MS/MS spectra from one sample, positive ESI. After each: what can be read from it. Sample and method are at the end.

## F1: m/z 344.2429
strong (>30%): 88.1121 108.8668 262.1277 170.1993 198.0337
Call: Best ion formula, uncertain: C18H34NO5+. Some main peaks are unassigned, so the spectrum may be mixed. The spectrum may be mixed. It comes off at 13.1 min. CE 30.

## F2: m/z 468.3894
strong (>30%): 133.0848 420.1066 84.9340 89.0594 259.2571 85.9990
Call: Best ion formula, uncertain: C24H54NO7+. A better scan would help confirm this. It comes off at 13.1 min. CE 30.
Ranked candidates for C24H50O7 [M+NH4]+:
- Hexaethylene glycol monododecyl ether, CCCCCCCCCCCCOCCOCCOCCOCCOCCOCCO 0.24
- none of these 0.76

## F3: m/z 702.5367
strong (>30%): 89.0595 [C4H9O2+] 597.8842 133.0857 [C6H13O3+] 172.1396 174.0174
Call: Best ion formula, uncertain: C35H76NO12+. Class: Organooxygen compounds. A better scan would help confirm this. It comes off at 13.1 min. CE 30.

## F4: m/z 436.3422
strong (>30%): 149.0233 [C8H5O3+] 213.7964 163.9494 138.0304 [C7H6O3+•] 185.0843
Call: Best ion formula, uncertain: C26H46NO4+. A better scan would help confirm this. It comes off at 13.1 min. CE 30.

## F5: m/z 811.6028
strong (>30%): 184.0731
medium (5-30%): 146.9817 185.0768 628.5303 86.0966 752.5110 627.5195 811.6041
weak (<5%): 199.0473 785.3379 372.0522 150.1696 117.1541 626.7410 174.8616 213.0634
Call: [M+H]+ of PC 38:4, C46H84NO8P. The selected precursor is its M+1 isotope peak. It comes off at 13.1 min. CE 30.

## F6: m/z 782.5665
strong (>30%): 184.0731
medium (5-30%): 146.9813 [C2H5NaO4P+] 86.0964 [C5H12N+] 601.5126 599.5034 [C39H67O4+] 504.3477 600.5070 [C33H72NNaO4P+]
weak (<5%): 579.5219 725.5107 438.3066 433.8072 513.1679 460.2606 362.7059 425.1616 364.0335
Call: Ion formula C42H82NNaO8P+; adduct and structure open. Class: Glycerophospholipids. A better scan would help confirm this. It comes off at 13.1 min. CE 30.

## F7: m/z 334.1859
strong (>30%): 97.0645 [C6H9O+] 115.0252 101.0591 [C5H9O2+] 229.0359
Call: Best ion formula, uncertain: C15H28NO7+. A better scan would help confirm this. It comes off at 13.1 min. CE 30.

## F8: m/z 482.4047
strong (>30%): 133.0857 89.0597 283.1743 [C12H27O7+] 85.9029
Call: Ion C25H56NO7+, likely [M+NH4]+ of C25H52O7; structure open. Class: Organooxygen compounds. A better scan would help confirm this. It comes off at 13.1 min. CE 30.
Ranked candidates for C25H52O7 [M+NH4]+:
- CCCCCCCCCCCCCOCCOCCOCCOCCOCCOCCO 0.25
- CCCCCCCCCCCC(C)OCCOCCOCCOCCOCCOCCO (in silico) 0.05
- none of these 0.70

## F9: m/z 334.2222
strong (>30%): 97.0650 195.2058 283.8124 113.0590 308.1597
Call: Best ion formula, uncertain: C16H32NO6+. The spectrum may be mixed. It comes off at 13.1 min. CE 30.

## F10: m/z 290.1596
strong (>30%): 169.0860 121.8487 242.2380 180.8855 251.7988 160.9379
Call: Best ion formula, uncertain: C13H24NO6+. A better scan would help confirm this. Some main peaks are unassigned, so the spectrum may be mixed. It comes off at 13.1 min. CE 30.

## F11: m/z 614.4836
strong (>30%): 89.0596 [C4H9O2+] 133.0858 [C6H13O3+]
medium (5-30%): 121.1432 192.8077 399.4713
Call: Ion C31H68NO10+, likely [M+NH4]+ of C31H64O10; structure open. It comes off at 13.1 min. CE 30.
Ranked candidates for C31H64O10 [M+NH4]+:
- CCCCCCCCCCCCCOCCOCCOCCOCCOCCOCCOCCOCCOCCO 0.26
- none of these 0.74

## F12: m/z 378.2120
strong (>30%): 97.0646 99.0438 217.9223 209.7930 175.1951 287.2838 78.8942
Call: Best ion formula, uncertain: C17H32NO8+. A better scan would help confirm this. Some main peaks are unassigned, so the spectrum may be mixed. It comes off at 13.1 min. CE 30.

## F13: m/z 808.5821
strong (>30%): 184.0731 146.9817 [C2H5NaO4P+]
medium (5-30%): 627.5218 86.0964 [C5H12N+] 751.5153 626.5196 605.5369 147.9862 750.5134
weak (<5%): 625.5150 604.5401 148.9859 641.5441 675.4001 97.1005
Call: Best ion formula, uncertain: C44H84NNaO8P+. Class: Glycerophospholipids. It comes off at 13.1 min. CE 30.

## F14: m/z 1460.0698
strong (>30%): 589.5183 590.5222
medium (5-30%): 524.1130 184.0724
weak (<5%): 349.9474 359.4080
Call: Best ion formula, uncertain: C80H153N2O16P2+. Another ion of the same compound would help confirm this. Some main peaks are unassigned, so the spectrum may be mixed. It comes off at 13.1 min. CE 30.

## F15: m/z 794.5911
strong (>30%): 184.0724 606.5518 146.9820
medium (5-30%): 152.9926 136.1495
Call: Best ion formula, uncertain: C42H85NO10P+. A better scan would help confirm this. It comes off at 13.1 min. CE 30.

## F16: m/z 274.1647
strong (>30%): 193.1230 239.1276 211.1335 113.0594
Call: Ion C13H24NO5+, likely [M+NH4]+ of C13H20O5; structure open. It comes off at 13.1 min. CE 30.

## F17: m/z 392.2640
strong (>30%): 149.0229 [C8H5O3+] 150.0264
medium (5-30%): 71.0857 [C5H11+] 167.0348 229.7449 88.1123 54.0667
Call: Best ion formula, uncertain: C19H38NO7+. The call may need more than this one scan. The spectrum may be mixed. It comes off at 13.1 min. CE 30.

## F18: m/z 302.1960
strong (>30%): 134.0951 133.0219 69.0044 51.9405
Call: Best ion formula, uncertain: C15H28NO5+. A better scan would help confirm this. Some main peaks are unassigned, so the spectrum may be mixed. It comes off at 13.1 min. CE 30.

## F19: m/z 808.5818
strong (>30%): 146.9815 [C2H5NaO4P+] 625.5155 749.5077 [C41H75NaO8P+ loss of C3H9N] 603.5337 [C39H71O4+]
medium (5-30%): 808.5811 [C44H84NNaO8P+ precursor] 184.0733 86.0963 [C5H12N+] 467.2537 [C23H41NaO6P+] 626.5214 604.5392
weak (<5%): 504.3476 121.1013 [C9H13+] 222.0154 153.1815 174.9649 95.0858 233.1354 100.0006
Call: Ion C44H84NNaO8P+, likely [M+Na]+ of C44H84NO8P; structure open. Class: Glycerophospholipids. It comes off at 13.1 min. CE 30.

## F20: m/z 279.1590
strong (>30%): 149.0234 [C8H5O3+]
medium (5-30%): 200.1252 100.9963 253.0186 97.8815 62.9640 121.9908
Call: Best ion formula, uncertain: C16H23O4+. Class: Benzene and substituted derivatives. It comes off at 13.1 min. CE 30.
Ranked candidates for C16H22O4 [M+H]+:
- Diisobutyl phthalate, CC(C)COC(=O)c1ccccc1C(=O)OCC(C)C 0.13
- Dibutyl phthalate, CCCCOC(=O)c1ccccc1C(=O)OCCCC 0.04
- Octyl hydrogen phthalate, CCCCCCCCOC(=O)c1ccccc1C(=O)O 0.03
- none of these 0.80

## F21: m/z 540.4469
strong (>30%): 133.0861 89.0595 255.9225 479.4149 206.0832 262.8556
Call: Best ion formula, uncertain: C28H62NO8+. It comes off at 13.1 min. CE 30.
Ranked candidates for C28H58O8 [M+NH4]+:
- CCCCCCCCCCCCCCOCCOCCOCCOCCOCCOCCOCCO 0.39
- none of these 0.61

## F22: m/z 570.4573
strong (>30%): 133.0858 [C6H13O3+] 89.0593 [C4H9O2+] 177.1121 [C8H17O4+] 174.1142 365.9839 494.8470
medium (5-30%): 132.9445 77.9671
Call: Best ion formula, uncertain: C29H64NO9+. It comes off at 13.1 min. CE 30.

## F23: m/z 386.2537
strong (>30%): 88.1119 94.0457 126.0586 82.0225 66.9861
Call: Best ion formula, uncertain: C20H36NO6+. A better scan would help confirm this. Some main peaks are unassigned, so the spectrum may be mixed. The spectrum may be mixed. It comes off at 13.1 min. CE 30.

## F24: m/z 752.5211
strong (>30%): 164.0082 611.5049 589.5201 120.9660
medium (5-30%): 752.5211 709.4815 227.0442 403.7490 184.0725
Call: Ion formula C40H76NNaO8P+; adduct and structure open. It comes off at 13.1 min. CE 30.

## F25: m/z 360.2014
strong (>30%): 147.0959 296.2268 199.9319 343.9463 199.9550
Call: Best ion formula, uncertain: C17H30NO7+. Another ion of the same compound would help confirm this. Some main peaks are unassigned, so the spectrum may be mixed. The spectrum may be mixed. It comes off at 13.1 min. CE 30.

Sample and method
Organism: Caenorhabditis elegans
Mass spectrometer: Thermo Orbitrap ID-X Tribrid
Genotype: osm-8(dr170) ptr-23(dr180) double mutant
Method: positive mode lipidomics, C18
Medium: NGM plates with OP50, 51 mM NaCl
Material: whole worms (day 1 adults)
Time: day 1 adult
This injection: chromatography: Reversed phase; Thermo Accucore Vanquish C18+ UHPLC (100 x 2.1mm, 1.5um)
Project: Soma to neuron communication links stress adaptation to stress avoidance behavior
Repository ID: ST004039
